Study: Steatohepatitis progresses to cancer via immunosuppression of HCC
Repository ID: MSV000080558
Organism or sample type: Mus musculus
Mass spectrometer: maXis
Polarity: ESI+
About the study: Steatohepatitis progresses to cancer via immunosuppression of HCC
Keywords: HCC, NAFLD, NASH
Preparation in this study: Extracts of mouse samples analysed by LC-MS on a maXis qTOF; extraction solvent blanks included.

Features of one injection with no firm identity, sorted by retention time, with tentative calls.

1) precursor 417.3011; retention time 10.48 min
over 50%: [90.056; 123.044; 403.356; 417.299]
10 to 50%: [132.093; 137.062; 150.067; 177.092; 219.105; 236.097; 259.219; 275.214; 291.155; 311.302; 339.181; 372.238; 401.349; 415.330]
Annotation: Tentative composition C26H41O4+. A better scan would help confirm this. Much of the strong signal is not assigned to this ion.

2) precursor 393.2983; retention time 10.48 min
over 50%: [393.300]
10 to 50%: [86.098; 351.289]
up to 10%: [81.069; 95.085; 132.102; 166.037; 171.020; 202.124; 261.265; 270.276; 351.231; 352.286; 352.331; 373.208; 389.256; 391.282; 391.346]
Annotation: Neutral losses: C2H2O to 351.289. By mass alone: 86.098 C5H12N+. Often a marker: 86.098 (leucine or isoleucine immonium); isomers are possible. Formula: undetermined. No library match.

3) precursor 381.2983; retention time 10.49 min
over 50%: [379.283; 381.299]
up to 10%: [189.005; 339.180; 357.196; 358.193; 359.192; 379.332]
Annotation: Ion formula C21H42NaO4+; adduct and structure open. This ion alone may not settle the call.

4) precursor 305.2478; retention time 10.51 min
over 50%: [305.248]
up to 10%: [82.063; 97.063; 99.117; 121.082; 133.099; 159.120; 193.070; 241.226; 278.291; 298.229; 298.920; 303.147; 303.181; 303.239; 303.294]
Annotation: Tentative composition C20H33O2+. A better scan would help confirm this.

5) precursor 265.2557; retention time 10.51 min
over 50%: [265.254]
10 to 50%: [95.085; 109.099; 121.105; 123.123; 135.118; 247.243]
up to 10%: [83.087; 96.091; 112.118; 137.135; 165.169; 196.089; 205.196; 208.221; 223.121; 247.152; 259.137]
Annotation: Tentative composition C18H33O+.

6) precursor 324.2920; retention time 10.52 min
over 50%: [265.255 [C18H33O+ loss of C2H5NO]; 283.266 [C18H35O2+ loss of C2H3N]; 284.297]
10 to 50%: [85.066 [C5H9O+]; 97.100 [C7H13+]; 121.104; 125.099; 149.135 [C11H17+ loss of C9H21NO2]; 153.131; 163.147; 185.151; 191.187; 205.194; 247.240; 266.265; 285.300]
up to 10%: [213.187 [C13H25O2+ loss of C7H13N]; 279.226]
Annotation: Tentative composition C20H38NO2+.

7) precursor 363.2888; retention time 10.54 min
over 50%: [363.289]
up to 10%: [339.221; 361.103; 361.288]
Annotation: Tentative composition C21H40NaO3+. This ion alone may not settle the call.

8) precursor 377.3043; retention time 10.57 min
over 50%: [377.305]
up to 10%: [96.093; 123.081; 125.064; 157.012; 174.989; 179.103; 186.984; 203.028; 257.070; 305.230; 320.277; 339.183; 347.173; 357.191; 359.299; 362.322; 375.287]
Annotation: Tentative composition C24H41O3+. A better scan would help confirm this.

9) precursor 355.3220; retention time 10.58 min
over 50%: [83.085 [C6H11+]; 97.102 [C7H13+]; 109.101 [C8H13+]; 111.116 [C8H15+]; 125.133 [C9H17+]; 291.272 [C20H35O+ loss of C2H8O2]; 309.282 [C20H37O2+ loss of C2H6O]; 353.295]
10 to 50%: [97.064 [C6H9O+]; 123.116 [C9H15+]; 137.098 [C9H13O+]; 147.114; 149.134 [C11H17+]; 151.117; 193.167; 197.156 [C12H21O2+ loss of C10H22O]; 221.189; 309.252]
Annotation: Tentative composition C22H43O3+.
Possible structures for C22H42O3 [M+H]+ (probability): ethyl 10-oxoicosanoate, CCCCCCCCCCC(=O)CCCCCCCCC(=O)OCC: 0.08; ethyl 3-oxoicosanoate, CCCCCCCCCCCCCCCCCC(=O)CC(=O)OCC: 0.04; 2-ethoxyethyl (Z)-octadec-9-enoate, CCCCCCCCC=CCCCCCCCC(=O)OCCOCC: 0.04; not listed: 0.84

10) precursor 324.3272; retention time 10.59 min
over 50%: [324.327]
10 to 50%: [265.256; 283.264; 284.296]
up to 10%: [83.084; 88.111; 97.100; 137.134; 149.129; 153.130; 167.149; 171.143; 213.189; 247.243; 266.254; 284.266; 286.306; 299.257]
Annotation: Tentative composition C21H42NO+. A better scan would help confirm this.

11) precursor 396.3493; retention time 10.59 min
over 50%: [132.103 [C6H14NO2+]]
10 to 50%: [86.097 [C5H12N+]; 174.955; 350.340 [C23H44NO+ loss of CH2O2]; 394.287; 396.346 [C24H46NO3+ (precursor)]]
up to 10%: [81.069 [C6H9+]; 87.099; 95.086 [C7H11+]; 143.085 [C11H11+]; 195.070; 258.107; 265.246; 311.122; 355.288; 379.309; 380.288; 394.392]
Annotation: Tentatively the lipid FA 18:1 amide of leucine (C24H45NO3, [M+H]+).

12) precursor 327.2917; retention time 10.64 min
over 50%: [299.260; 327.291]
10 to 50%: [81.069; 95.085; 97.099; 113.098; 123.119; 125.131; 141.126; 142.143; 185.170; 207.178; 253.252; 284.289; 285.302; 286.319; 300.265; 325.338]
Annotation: Tentative composition C20H39O3+. A better scan would help confirm this.

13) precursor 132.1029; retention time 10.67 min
over 50%: [86.096 [C5H12N+ loss of CH2O2]; 132.103 [C6H14NO2+ (precursor)]]
Annotation: Tentatively Leucine, CC(C)CC(N)C(=O)O or a related isomer (C6H13NO2, [M+H]+). Class: Carboxylic acids and derivatives.
Possible structures for C6H13NO2 [M+H]+ (probability): Leucine, CC(C)CC(N)C(=O)O: 0.63; Isoleucine, CCC(C)C(N)C(=O)O: 0.06; not listed: 0.31

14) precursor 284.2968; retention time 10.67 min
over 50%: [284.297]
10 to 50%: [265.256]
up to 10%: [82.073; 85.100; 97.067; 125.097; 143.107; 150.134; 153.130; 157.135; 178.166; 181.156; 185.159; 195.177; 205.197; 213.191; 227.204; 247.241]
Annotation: Tentative composition C18H38NO+.

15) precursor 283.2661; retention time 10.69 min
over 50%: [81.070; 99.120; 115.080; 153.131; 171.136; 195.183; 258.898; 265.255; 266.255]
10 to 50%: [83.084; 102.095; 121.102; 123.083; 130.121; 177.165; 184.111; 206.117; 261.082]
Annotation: Tentative composition C18H35O2+. Much of the strong signal is not assigned to this ion.

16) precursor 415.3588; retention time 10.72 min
over 50%: [151.077 [C9H11O2+]]
10 to 50%: [152.080; 191.111]
up to 10%: [123.081 [C8H11O+]; 125.128; 177.096; 205.125 [C13H17O2+]; 289.214 [C19H29O2+ loss of C9H18]; 413.330; 415.363 [C28H47O2+ (precursor)]]
Annotation: Tentative composition C28H47O2+. A better scan would help confirm this.
Possible structures for C28H46O2 [M+H]+ (probability): dehydro-gamma-tocopherol, Cc1c(O)cc2c(c1C)OC(C)(CCCC(C)CCCC(C)CCCC(C)C)C=C2: 0.15; CC(=CCCC1(C)CCc2cc(O)c(C)c(C)c2O1)CCCC(C)CCCC(C)C: 0.06; CC(C)=CCCC(C)CCCC(C)CCCC1(C)CCc2cc(O)c(C)c(C)c2O1: 0.05; CC(=CCCC(C)CCCC1(C)CCc2cc(O)c(C)c(C)c2O1)CCCC(C)C: 0.04; CC(=CCCC(C)CCCC1(C)CCc2c(C)c(O)cc(C)c2O1)CCCC(C)C: 0.03; not listed: 0.67

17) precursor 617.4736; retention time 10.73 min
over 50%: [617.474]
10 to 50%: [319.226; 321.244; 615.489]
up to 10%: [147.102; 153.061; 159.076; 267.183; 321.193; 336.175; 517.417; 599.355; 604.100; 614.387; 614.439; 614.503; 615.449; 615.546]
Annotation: Tentative composition C36H66NaO6+. A better scan would help confirm this.

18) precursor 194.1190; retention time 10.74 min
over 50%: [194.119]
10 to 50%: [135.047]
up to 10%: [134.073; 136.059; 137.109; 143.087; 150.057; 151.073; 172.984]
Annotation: Ion formula C11H16NO2+; adduct and structure open. A better scan would help confirm this.

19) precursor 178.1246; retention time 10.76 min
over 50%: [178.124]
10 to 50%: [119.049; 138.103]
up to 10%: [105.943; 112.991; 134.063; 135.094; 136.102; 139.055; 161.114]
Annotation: Ion formula C11H16NO+; adduct and structure open. A better scan would help confirm this.

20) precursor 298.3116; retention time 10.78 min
over 50%: [298.313 [C19H40NO+ (precursor)]]
10 to 50%: [256.265 [C16H34NO+ loss of C3H6]]
up to 10%: [256.228; 257.269]
Annotation: Likely formula C19H39NO ([M+H]+, ion C19H40NO+). Class: Fatty Acyls. A better scan would help confirm this.
Possible structures for C19H39NO [M+H]+ (probability): Palmitoylisopropylamide, CCCCCCCCCCCCCCCC(=O)NC(C)C: 0.30; Hexadecanoic acid propylamide, CCCCCCCCCCCCCCCC(=O)NCCC: 0.03; not listed: 0.67

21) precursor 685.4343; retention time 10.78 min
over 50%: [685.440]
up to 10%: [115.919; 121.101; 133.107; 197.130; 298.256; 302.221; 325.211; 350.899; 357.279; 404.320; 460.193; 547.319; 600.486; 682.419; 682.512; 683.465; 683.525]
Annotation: Tentative composition C42H63NaO4P+. This ion alone may not settle the call.

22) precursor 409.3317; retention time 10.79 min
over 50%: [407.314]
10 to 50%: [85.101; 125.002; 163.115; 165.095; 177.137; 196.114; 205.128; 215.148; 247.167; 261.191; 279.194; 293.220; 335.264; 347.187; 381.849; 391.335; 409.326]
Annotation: Tentative composition C25H45O4+. A better scan would help confirm this. Much of the strong signal is not assigned to this ion.

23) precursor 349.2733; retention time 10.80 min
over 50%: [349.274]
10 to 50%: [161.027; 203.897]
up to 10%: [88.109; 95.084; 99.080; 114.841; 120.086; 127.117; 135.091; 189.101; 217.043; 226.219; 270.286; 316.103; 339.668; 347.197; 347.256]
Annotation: Tentative composition C22H37O3+. A better scan would help confirm this.

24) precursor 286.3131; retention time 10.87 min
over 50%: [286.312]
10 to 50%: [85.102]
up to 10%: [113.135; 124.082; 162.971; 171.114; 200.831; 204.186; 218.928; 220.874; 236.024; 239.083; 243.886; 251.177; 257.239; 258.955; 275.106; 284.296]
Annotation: Tentative composition C18H40NO+. A better scan would help confirm this.

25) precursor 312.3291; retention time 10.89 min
over 50%: [312.328 [C20H42NO+ (precursor)]]
10 to 50%: [256.264 [C16H34NO+ loss of C4H8]; 310.313]
up to 10%: [83.084; 121.103 [C9H13+ loss of C11H29NO]; 125.100; 128.107 [C7H14NO+ loss of C13H28]; 140.141; 144.139 [C8H18NO+ loss of C12H24]; 170.042; 178.171; 188.119; 190.073; 191.181; 238.249; 257.278; 264.111; 271.833]
Annotation: Tentative composition C20H42NO+.
